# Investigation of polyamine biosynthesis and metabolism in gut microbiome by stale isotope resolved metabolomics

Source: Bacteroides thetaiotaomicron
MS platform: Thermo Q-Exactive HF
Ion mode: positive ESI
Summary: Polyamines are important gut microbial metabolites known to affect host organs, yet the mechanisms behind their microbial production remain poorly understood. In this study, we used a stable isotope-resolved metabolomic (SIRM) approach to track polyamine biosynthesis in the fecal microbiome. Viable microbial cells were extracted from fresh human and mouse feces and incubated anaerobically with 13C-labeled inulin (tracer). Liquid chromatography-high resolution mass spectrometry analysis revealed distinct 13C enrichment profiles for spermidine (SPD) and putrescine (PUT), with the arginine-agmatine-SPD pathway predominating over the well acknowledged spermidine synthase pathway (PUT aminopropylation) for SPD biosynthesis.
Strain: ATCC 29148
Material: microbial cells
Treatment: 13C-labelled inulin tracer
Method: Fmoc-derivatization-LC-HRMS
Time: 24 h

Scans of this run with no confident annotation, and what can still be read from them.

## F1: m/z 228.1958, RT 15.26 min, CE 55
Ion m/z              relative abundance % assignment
55.0552              31                   C4H7+
67.0550              56                   C5H7+
69.0706              35                   C5H9+
81.0705              58                   C6H9+
83.0860              19                   C6H11+
95.0861              99                   C7H11+
109.1016             38                   C8H13+
144.0555             19
202.9191             22
202.9283             100
Annotation: Composition C13H26NO2+; not identified further. (p = 0.94)

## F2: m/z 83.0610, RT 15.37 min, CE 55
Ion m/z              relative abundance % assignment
56.0503              100                  C3H6N+ (loss of HCN)
57.0537              2
83.0611              62                   C4H7N2+ (precursor)
Annotation: Ion C4H7N2+, likely [M+H]+ of C4H6N2; structure open. (p = 0.83).
Ranked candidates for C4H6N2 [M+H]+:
  Fomepizole, Cc1cn[nH]c1: 0.29
  4-methylimidazole, Cc1cnc[nH]1: 0.08
  1-Methylimidazole, Cn1ccnc1: 0.08
  2-Methylimidazole, Cc1ncc[nH]1: 0.04
  something else: 0.51

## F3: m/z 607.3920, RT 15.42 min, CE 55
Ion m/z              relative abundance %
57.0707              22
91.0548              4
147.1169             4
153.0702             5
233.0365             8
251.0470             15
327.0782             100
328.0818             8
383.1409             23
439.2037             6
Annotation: Ion C38H56O4P+, likely [M+H]+ of C38H55O4P; structure open.

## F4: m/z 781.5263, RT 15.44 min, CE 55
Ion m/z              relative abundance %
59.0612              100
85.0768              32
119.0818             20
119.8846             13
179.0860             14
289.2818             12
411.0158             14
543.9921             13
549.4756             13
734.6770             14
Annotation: Small ions: 119.0818 C4H11N2O2+, 85.0768 C4H9N2+.

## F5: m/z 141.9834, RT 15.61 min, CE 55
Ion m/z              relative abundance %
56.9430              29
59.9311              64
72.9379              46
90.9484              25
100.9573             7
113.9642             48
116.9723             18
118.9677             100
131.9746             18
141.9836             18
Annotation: Reads as inorganic or metal-containing ion. (p = 0.80)

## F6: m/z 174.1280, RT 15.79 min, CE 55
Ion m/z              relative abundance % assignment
95.0497              21
118.0656             37                   C8H8N+ (loss of C4H8)
120.0561             27
132.0811             74                   C9H10N+ (loss of C3H6)
134.0716             19
144.0811             36                   C10H10N+ (loss of C2H6)
145.0890             24                   C10H11N+•
158.0967             25                   C11H12N+ (loss of CH4)
159.1044             31                   C11H13N+•
174.1280             100                  C12H16N+ (precursor)
Annotation: Ion C12H16N+, likely [M+H]+ of C12H15N; structure open. (p = 0.73).
Ranked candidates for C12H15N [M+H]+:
  2,2,4-Trimethyl-1,2-dihydroquinoline, CC1=CC(C)(C)Nc2ccccc21: 0.35
  something else: 0.65

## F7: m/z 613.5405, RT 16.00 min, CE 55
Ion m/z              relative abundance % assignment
55.0551              27                   C4H7+
57.0708              100                  C4H9+
67.0550              38                   C5H7+
71.0499              36                   C4H7O+
71.0862              55                   C5H11+
81.0705              50                   C6H9+
83.0497              64                   C5H7O+
85.1018              30                   C6H13+
95.0860              72                   C7H11+
179.0860             31
Annotation: Ion C37H73O6+, likely [M+H]+ of C37H72O6; structure open. (p = 0.76).
Ranked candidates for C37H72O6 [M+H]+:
  CCCCCCCCCCCCCCCC(=O)OCC(CO)(CO)COC(=O)CCCCCCCCCCCCCCC: 0.24
  CCCCCCCCCCCCCCCC(=O)OCC(COCCO)OC(=O)CCCCCCCCCCCCCCC: 0.05
  CCCCCCCCCCCCCCCC(=O)OC(CCCCCCCCC)CCCCCCCC(=O)OCC(O)CO: 0.04
  something else: 0.67

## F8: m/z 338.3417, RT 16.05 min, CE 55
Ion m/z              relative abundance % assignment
55.0551              73                   C4H7+
57.0707              62                   C4H9+
67.0550              29                   C5H7+
69.0706              100                  C5H9+
71.0863              30                   C5H11+
81.0706              41                   C6H9+
83.0862              60                   C6H11+
93.0705              34                   C7H9+
95.0861              34                   C7H11+
97.1018              43                   C7H13+
Annotation: A weak lead: FA 22:1 amide, C22H43NO, [M+H]+. (p = 0.56)

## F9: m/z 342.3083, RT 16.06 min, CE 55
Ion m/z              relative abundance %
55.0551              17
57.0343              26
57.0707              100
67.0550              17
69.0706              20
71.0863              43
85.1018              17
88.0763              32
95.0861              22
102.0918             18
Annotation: Best ion formula, uncertain: C21H41O3+. What was isolated is the M+1 isotope of that ion. (p = 0.82)

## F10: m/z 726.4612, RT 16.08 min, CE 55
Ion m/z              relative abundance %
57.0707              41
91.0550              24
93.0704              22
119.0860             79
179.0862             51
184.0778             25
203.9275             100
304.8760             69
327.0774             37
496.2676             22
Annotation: Small ions: 119.0860 C9H11+, 93.0704 C7H9+, 91.0550 C7H7+.

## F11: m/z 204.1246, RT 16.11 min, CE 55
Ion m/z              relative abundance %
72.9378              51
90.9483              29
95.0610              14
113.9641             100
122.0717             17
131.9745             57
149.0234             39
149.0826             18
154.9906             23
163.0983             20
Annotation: Composition C10H14N5+; not identified further. This ion alone may not settle the call. Much of the strong signal is not assigned to this ion.

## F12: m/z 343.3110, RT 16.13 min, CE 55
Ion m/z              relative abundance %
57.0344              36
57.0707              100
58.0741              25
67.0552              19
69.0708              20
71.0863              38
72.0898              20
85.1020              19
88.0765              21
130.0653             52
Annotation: Small ions: 130.0653 C9H8N+, 88.0765 C4H10NO+.

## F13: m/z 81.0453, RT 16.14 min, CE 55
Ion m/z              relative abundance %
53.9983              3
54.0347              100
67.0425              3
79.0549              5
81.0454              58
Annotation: Neutral losses: HCN to 54.0347.

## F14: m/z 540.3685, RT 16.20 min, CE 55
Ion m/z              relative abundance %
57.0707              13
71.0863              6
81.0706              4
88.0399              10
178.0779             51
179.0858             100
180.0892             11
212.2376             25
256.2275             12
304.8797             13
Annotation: Formula candidates: C33H50NO5+ (60% of fragment height). If right, neutral C33H49NO5, [M+H]+. Under C33H50NO5+: assigned ions: 256.2275 C15H30NO2+, 212.2376 C14H30N+, 179.0858 C14H11+, 88.0399 C3H6NO2+, 81.0706 C6H9+, 71.0863 C5H11+, 57.0707 C4H9+.

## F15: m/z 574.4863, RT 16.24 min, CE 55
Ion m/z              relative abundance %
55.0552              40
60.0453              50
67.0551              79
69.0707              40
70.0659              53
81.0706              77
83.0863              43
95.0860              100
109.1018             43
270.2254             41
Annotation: Small ions: 109.1018 C8H13+, 95.0860 C7H11+, 83.0863 C6H11+, 81.0706 C6H9+.

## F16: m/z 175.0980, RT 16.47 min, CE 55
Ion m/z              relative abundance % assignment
118.0655             53                   C8H8N+ (loss of CH3N3)
120.0558             47                   C6H6N3+ (loss of C3H5N)
132.0809             100
134.0716             94                   C7H8N3+ (loss of C2H3N)
135.0791             48                   C7H9N3+•
136.0744             59                   C6H8N4+•
144.0808             50
148.0869             51                   C8H10N3+ (loss of HCN)
159.1043             44
175.0979             64                   C9H11N4+ (precursor)
Annotation: Composition C9H11N4+; not identified further. (p = 0.97)

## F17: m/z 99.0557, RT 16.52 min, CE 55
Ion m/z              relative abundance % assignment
56.0503              14                   C3H6N+ (loss of HNCO)
57.0455              6                    C2H5N2+ (loss of C2H2O)
57.9356              6
58.0295              100                  C2H4NO+ (loss of C2H3N)
58.0659              6
69.0342              63
70.0658              8
71.0498              7
82.0658              24
99.0559              13                   C4H7N2O+ (precursor)
Annotation: Best ion formula, uncertain: C4H7N2O+. (p = 0.89) The spectrum may be mixed.

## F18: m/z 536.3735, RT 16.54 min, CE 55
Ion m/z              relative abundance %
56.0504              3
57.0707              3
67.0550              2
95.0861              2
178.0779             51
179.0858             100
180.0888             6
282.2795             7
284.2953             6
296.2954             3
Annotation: Formula candidates: C34H50NO4+ (67% of fragment height). Under C34H50NO4+: assigned ions: 284.2953 C18H38NO+, 282.2795 C18H36NO+, 179.0858 C14H11+.

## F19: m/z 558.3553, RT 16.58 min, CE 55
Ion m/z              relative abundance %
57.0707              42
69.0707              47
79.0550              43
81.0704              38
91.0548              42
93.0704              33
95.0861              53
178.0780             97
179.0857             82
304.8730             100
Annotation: Small ions: 95.0861 C7H11+, 93.0704 C7H9+, 91.0548 C7H7+, 81.0704 C6H9+, 79.0550 C6H7+.

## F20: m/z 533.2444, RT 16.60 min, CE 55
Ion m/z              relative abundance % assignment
57.0708              4
72.0816              10                   C4H10N+
106.0425             5
178.0779             45                   C14H10+•
179.0857             100                  C14H11+
180.0889             5
204.0759             11
304.8621             5
304.8820             4
305.0474             4
Annotation: Ion C34H33N2O4+, likely [M+H]+ of C34H32N2O4; structure open. (p = 0.90).
Ranked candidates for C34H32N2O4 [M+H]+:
  O=C(NCCCCNC(=O)OCC1c2ccccc2-c2ccccc21)OCC1c2ccccc2-c2ccccc21 (in silico): 0.23
  something else: 0.77

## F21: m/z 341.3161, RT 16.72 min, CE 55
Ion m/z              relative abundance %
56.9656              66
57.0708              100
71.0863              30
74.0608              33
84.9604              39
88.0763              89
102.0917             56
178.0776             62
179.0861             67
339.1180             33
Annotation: Small ions: 102.0917 C5H12NO+, 88.0763 C4H10NO+, 74.0608 C3H8NO+, 71.0863 C5H11+.

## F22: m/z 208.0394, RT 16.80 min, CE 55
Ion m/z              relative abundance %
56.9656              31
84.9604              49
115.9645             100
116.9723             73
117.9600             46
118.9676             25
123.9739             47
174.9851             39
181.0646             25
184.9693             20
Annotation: Reads as inorganic or metal-containing ion. (p = 0.65)

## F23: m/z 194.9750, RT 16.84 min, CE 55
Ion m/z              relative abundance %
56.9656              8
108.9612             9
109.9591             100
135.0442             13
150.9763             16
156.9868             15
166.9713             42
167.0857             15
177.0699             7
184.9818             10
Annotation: Reads as inorganic or metal-containing ion. (p = 0.80)

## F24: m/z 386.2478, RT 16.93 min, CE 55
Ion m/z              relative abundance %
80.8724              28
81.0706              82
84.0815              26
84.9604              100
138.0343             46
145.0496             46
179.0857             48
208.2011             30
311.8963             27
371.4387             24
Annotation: Small ions: 84.0815 C5H10N+, 81.0706 C6H9+.

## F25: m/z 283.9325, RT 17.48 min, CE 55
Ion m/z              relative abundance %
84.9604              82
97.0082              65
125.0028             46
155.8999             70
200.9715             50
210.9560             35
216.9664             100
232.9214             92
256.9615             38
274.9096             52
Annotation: Reads as inorganic or metal-containing ion. (p = 0.80)

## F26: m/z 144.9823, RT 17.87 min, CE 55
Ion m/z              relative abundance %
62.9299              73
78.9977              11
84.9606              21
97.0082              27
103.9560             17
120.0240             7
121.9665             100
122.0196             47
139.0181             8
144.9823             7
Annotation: Reads as inorganic or metal-containing ion. (p = 0.80)

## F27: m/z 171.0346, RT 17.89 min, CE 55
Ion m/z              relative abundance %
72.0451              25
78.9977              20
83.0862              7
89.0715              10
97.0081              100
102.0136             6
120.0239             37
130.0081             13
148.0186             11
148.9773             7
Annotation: Unassigned.

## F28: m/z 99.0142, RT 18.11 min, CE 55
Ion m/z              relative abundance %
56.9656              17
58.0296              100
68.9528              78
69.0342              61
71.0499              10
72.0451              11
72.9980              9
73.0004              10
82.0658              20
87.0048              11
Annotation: No confident match or formula. The spectrum may be mixed.

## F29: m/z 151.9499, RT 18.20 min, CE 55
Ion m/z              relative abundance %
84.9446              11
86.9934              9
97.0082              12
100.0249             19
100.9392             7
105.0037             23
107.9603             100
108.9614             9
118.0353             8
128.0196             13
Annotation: Neutral losses: CO2 to 107.9603.

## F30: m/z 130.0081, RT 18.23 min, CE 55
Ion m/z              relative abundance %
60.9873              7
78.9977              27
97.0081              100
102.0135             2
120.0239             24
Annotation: Probably not a sample metabolite as such: aluminium adduct ion, AlC3H5NO3+. (p = 0.52)

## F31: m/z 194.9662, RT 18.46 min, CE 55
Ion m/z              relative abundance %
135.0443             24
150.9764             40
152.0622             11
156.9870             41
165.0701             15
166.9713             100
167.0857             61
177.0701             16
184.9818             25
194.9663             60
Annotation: Neutral losses: CO to 166.9713, CO2 to 150.9764. The spectrum may be mixed.

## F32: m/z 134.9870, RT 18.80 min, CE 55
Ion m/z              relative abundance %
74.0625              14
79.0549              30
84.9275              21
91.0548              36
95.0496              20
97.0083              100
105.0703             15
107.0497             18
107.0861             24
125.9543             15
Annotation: Unassigned.

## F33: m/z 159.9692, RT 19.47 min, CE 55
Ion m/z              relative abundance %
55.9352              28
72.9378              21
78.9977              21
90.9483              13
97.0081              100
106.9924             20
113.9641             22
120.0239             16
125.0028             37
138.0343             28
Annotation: Neutral losses: CH2O2 to 113.9641.

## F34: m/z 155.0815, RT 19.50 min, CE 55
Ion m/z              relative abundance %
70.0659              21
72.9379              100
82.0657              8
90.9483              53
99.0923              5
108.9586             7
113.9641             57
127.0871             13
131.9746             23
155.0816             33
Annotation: Composition C7H11N2O2+; not identified further. The spectrum may be mixed.
